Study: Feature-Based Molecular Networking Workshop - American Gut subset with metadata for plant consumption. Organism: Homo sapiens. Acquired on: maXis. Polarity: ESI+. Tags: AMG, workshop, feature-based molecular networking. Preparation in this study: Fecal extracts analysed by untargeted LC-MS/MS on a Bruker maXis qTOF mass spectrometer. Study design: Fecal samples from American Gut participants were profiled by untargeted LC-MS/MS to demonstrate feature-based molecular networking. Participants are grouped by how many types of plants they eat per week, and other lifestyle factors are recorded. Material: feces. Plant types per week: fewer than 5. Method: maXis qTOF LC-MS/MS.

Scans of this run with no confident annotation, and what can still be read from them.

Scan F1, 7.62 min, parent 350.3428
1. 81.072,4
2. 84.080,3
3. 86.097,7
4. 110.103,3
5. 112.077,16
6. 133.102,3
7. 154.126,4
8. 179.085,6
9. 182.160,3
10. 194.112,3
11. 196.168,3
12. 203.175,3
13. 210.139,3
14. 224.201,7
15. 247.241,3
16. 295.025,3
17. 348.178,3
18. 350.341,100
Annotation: A weak lead: FA 18:1 amide of piperidine, C23H43NO, [M+H]+.

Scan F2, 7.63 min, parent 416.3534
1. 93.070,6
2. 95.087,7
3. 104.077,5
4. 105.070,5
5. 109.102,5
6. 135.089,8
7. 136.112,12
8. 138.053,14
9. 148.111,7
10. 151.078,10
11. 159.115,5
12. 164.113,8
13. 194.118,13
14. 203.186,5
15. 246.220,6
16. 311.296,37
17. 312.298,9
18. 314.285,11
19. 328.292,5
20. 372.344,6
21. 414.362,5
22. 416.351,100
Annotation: Tentative composition C27H46NO2+.

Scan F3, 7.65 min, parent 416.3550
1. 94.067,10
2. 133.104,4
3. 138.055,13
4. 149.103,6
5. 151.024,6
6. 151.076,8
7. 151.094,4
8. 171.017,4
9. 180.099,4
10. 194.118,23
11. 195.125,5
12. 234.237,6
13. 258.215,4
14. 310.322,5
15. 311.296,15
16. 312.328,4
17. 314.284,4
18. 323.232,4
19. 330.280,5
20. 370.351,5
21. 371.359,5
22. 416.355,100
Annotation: Tentative composition C27H46NO2+. This scan alone may not settle the call. (p = 0.84).
Fragment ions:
- 138.055: C7H8NO2+
- 151.076: C9H11O2+
- 194.118: C11H16NO2+
- 195.125: C11H17NO2+•
- 311.296: C20H39O2+
- 312.328: C20H42NO+
- 314.284: C22H36N+
- 330.280: C22H36NO+
- 416.355: C27H46NO2+ precursor
Candidates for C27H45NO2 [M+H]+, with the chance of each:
- Tomatidine, CC1CCC2(NC1)OC1CC3C4CCC5CC(O)CCC5(C)C4CCC3(C)C1C2C: 0.15
- other: 0.85
